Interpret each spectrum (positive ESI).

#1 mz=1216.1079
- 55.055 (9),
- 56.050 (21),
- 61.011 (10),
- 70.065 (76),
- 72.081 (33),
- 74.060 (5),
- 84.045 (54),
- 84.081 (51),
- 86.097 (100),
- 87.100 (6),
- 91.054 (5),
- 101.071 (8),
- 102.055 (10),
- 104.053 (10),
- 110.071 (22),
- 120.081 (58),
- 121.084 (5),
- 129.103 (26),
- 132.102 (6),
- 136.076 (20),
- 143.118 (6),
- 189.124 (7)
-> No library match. No confident formula. Fragments with one fitting formula: 143.118 C7H15N2O+, 136.076 C8H10NO+, 132.102 C6H14NO2+, 129.103 C6H13N2O+, 120.081 C8H10N+, 110.071 C5H8N3+, 102.055 C4H8NO2+, 101.071 C4H9N2O+, 91.054 C7H7+, 86.097 C5H12N+, 84.081 C5H10N+, 84.045 C4H6NO+, 74.060 C3H8NO+, 72.081 C4H10N+, 70.065 C4H8N+, 56.050 C3H6N+, 55.055 C4H7+. Possible markers: 136.076 (tyrosine immonium), 120.081 (phenylalanine immonium), 110.071 (histidine immonium). It comes off at 3.7 min.

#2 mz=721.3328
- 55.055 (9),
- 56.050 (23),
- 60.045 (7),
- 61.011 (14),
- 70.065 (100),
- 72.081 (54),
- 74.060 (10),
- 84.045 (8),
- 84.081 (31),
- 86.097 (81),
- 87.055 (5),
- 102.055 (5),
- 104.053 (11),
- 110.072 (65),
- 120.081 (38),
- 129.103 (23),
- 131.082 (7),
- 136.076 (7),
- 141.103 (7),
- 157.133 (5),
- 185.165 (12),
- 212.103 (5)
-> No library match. No confident formula. Fragments with one fitting formula: 157.133 C8H17N2O+, 141.103 C7H13N2O+, 136.076 C8H10NO+, 131.082 C5H11N2O2+, 129.103 C6H13N2O+, 120.081 C8H10N+, 110.072 C5H8N3+, 102.055 C4H8NO2+, 87.055 C3H7N2O+, 86.097 C5H12N+, 84.081 C5H10N+, 84.045 C4H6NO+, 74.060 C3H8NO+, 72.081 C4H10N+, 70.065 C4H8N+, 60.045 C2H6NO+, 56.050 C3H6N+, 55.055 C4H7+. Possible markers: 120.081 (phenylalanine immonium), 110.072 (histidine immonium), 86.097 (leucine or isoleucine immonium). It comes off at 3.8 min.

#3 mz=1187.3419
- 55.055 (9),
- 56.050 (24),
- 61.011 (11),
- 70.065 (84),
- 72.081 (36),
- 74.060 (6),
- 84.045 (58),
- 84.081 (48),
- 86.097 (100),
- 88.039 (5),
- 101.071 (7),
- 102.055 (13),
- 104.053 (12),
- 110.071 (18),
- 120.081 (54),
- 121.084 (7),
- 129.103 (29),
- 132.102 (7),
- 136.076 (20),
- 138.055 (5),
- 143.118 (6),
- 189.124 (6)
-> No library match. No confident formula. Fragments with one fitting formula: 143.118 C7H15N2O+, 136.076 C8H10NO+, 132.102 C6H14NO2+, 129.103 C6H13N2O+, 120.081 C8H10N+, 110.071 C5H8N3+, 102.055 C4H8NO2+, 101.071 C4H9N2O+, 86.097 C5H12N+, 84.081 C5H10N+, 84.045 C4H6NO+, 74.060 C3H8NO+, 72.081 C4H10N+, 70.065 C4H8N+, 56.050 C3H6N+, 55.055 C4H7+. Possible markers: 136.076 (tyrosine immonium), 120.081 (phenylalanine immonium), 110.071 (histidine immonium). It comes off at 3.8 min.

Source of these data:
Species: Homo sapiens
Acquired on: Q Exactive
Study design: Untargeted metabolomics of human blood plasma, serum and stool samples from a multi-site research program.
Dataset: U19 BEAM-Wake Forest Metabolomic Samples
Keywords: Serum, Plasma, Fecal
